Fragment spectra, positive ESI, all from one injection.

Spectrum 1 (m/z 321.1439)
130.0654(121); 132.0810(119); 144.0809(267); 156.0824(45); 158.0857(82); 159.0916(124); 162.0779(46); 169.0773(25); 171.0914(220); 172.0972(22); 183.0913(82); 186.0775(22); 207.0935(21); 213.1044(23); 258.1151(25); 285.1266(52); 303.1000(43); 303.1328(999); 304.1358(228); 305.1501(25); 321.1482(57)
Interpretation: Ion formula probably C16H21N2O5+. This spectrum alone may not be enough to confirm it. (p = 0.61). RT = 0.7 min.
Fragment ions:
- 130.0654 C9H8N+
- 132.0810 C9H10N+
- 144.0809 C10H10N+
- 159.0916 C10H11N2+
- 171.0914 C11H11N2+
- 183.0913 C12H11N2+
- 303.1328 C16H19N2O4+ (H2O lost)

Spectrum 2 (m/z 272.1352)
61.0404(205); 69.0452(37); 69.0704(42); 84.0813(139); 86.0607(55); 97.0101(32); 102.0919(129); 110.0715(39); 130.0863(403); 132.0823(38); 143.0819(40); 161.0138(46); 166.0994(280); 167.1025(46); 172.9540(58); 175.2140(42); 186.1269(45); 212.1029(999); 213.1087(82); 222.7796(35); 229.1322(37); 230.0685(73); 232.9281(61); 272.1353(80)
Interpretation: Likely formula C10H17N5O4 ([M+H]+, ion C10H18N5O4+). (p = 0.81). RT = 0.7 min.
Fragment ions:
- 69.0704 C5H9+
- 84.0813 C5H10N+
- 86.0607 C4H8NO+
- 102.0919 C5H12NO+
- 130.0863 C6H12NO2+
- 212.1029 C9H14N3O3+ (CH4N2O lost)
- 272.1353 C10H18N5O4+ (precursor)

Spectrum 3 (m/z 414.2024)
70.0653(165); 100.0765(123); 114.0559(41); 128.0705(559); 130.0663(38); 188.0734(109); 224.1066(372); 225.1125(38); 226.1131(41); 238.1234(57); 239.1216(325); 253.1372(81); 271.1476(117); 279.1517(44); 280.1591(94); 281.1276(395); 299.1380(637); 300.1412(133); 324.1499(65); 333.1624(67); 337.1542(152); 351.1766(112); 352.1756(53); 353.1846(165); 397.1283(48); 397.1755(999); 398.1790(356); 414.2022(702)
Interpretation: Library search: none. No formula scored well. Losses from the precursor: NH3 to 397.1755. Fragments with one fitting formula: 100.0765 C5H10NO+, 70.0653 C4H8N+. RT = 0.7 min

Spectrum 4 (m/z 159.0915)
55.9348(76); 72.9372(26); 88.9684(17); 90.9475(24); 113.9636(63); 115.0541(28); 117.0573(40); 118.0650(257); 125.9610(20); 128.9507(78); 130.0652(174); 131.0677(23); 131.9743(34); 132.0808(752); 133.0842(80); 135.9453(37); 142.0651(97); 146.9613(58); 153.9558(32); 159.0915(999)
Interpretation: Composition C10H11N2+; not identified further. A better scan would help confirm this. (p = 0.94). RT = 0.7 min.
Fragment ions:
- 118.0650 C8H8N+ (C2H3N lost)
- 130.0652 C9H8N+ (CH3N lost)
- 132.0808 C9H10N+ (HCN lost)
- 142.0651 C10H8N+ (NH3 lost)
- 159.0915 C10H11N2+ (precursor)

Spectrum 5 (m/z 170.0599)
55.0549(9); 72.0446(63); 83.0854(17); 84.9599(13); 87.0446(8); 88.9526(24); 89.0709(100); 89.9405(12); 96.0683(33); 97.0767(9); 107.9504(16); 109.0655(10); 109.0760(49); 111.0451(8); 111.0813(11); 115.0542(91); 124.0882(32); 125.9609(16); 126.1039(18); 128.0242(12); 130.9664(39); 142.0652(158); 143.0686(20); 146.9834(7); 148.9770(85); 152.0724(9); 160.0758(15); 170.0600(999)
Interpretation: Ion formula probably C11H8NO+. Possibly formed in the source. RT = 0.7 min

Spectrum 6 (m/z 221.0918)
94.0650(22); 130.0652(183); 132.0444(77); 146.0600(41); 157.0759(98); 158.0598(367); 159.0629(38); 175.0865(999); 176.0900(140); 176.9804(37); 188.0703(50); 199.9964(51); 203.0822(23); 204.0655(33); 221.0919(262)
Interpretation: [M+H]+ of C11H12N2O3; best candidate, uncertain: Oxindolylalanine, NC(CC1C(=O)Nc2ccccc21)C(=O)O. (p = 0.63). RT = 0.7 min.
Fragment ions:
- 130.0652 C9H8N+ (C2H5NO3 lost)
- 132.0444 C8H6NO+ (C3H7NO2 lost)
- 146.0600 C9H8NO+ (C2H5NO2 lost)
- 157.0759 C10H9N2+ (CH2O2 + H2O lost)
- 158.0598 C10H8NO+ (CH5NO2 lost)
- 175.0865 C10H11N2O+ (CH2O2 lost)
- 221.0919 C11H13N2O3+ (precursor)
Chance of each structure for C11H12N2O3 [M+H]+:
- Oxindolylalanine, NC(CC1C(=O)Nc2ccccc21)C(=O)O (63%)
- O=C(O)C1CC2c3ccccc3NOC2N1 (4%)
- 2-(3-amino-2-oxo-3,4-dihydro-1H-quinolin-4-yl)acetic acid, NC1C(=O)Nc2ccccc2C1CC(=O)O (4%)
- O=C(O)C1CC2(O)c3ccccc3NC2N1 (3%)
- other (26%)

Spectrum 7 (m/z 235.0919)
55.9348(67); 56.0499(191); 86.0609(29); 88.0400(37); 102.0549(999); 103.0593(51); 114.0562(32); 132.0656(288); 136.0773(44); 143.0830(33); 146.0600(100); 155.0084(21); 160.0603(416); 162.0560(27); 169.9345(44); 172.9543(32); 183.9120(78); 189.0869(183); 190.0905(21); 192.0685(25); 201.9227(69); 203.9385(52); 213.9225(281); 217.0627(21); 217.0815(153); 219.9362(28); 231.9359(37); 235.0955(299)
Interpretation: Likely Ethylenediaminetriacetic acid, O=C(O)CNCCN(CC(=O)O)CC(=O)O (C8H14N2O6, [M+H]+). Likely class: Carboxylic acids and derivatives. (p = 0.71). RT = 0.8 min.
Fragment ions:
- 56.0499 C3H6N+
- 102.0549 C4H8NO2+ from *CCNCC(=O)O
- 132.0656 C5H10NO3+
- 160.0603 C6H10NO4+ from *CCN(CC(=O)O)CC(=O)O
- 189.0869 C7H13N2O4+ (CH2O2 lost)
- 217.0815 C8H13N2O5+ (H2O lost)
Chance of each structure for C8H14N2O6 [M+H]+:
- Ethylenediaminetriacetic acid, O=C(O)CNCCN(CC(=O)O)CC(=O)O (71%)
- other (29%)

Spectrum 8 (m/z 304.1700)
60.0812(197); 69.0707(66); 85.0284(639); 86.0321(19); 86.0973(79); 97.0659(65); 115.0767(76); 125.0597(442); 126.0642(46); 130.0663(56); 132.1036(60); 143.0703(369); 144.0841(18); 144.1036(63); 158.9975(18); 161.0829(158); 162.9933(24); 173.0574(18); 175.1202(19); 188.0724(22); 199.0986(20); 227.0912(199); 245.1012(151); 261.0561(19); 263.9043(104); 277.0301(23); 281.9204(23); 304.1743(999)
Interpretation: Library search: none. No formula scored well. Fragments with one fitting formula: 86.0973 C5H12N+, 85.0284 C4H5O2+, 69.0707 C5H9+, 60.0812 C3H10N+. RT = 0.8 min

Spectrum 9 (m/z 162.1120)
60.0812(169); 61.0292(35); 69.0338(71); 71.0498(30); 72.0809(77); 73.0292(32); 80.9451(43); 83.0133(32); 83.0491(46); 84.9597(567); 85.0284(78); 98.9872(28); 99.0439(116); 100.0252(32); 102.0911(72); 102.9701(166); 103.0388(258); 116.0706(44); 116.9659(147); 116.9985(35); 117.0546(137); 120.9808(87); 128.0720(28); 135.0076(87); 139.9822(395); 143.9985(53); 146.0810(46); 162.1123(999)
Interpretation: Composition C7H16NO3+; not identified further. RT = 0.8 min

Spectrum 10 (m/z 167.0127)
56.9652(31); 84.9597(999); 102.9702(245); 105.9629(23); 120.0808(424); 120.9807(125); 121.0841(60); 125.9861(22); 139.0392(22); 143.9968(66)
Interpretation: Likely calcium adduct ion: CaC5H7N2O2+. (p = 0.86). RT = 0.8 min

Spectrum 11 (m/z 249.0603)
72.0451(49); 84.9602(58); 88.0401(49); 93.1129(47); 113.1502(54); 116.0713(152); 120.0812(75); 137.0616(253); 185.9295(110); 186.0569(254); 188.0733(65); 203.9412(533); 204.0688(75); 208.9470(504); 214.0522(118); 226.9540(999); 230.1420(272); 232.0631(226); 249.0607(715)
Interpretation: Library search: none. No formula scored well. RT = 0.8 min

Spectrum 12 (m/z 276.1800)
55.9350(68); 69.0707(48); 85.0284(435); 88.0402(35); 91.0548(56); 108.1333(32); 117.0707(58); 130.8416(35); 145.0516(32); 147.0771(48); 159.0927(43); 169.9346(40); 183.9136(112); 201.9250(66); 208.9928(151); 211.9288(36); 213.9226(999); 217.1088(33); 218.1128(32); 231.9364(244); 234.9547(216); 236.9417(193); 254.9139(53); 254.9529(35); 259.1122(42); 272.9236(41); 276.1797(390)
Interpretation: Ion formula probably C13H26NO5+. A better scan would help confirm this. Much of the strong signal is not assigned to this ion. RT = 0.8 min

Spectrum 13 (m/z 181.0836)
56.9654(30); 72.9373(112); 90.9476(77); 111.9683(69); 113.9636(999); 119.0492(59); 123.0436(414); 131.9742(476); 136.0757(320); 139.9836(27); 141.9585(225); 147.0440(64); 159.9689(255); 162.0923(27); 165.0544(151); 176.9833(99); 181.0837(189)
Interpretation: Reads as inorganic or metal-containing ion. (p = 0.80). RT = 0.8 min

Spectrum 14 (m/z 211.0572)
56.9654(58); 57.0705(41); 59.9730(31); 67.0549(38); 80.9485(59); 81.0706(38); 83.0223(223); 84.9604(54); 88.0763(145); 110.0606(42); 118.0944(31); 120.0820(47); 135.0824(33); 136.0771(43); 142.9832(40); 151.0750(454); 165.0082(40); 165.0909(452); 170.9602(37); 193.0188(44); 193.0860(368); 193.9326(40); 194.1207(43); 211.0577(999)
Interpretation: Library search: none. No formula scored well. Fragments with one fitting formula: 81.0706 C6H9+, 67.0549 C5H7+, 57.0705 C4H9+. RT = 0.9 min

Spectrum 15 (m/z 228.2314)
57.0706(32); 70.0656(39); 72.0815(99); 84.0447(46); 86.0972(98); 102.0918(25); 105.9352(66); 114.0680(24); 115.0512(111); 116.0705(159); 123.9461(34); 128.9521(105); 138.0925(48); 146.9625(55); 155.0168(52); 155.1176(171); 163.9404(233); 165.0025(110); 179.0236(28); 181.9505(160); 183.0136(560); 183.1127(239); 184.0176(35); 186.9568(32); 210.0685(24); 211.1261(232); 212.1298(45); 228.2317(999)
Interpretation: Ion formula probably C14H30NO+. A better scan would help confirm this. Much of the strong signal is not assigned to this ion. RT = 0.9 min

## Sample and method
Species: Homo sapiens
Mass spectrometer: Q Exactive
Preparation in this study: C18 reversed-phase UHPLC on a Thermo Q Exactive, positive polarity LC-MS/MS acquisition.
Material: blood plasma
Method: C18 RP-UHPLC, positive mode, Q Exactive
Project: ONR HumanStudy
Accession: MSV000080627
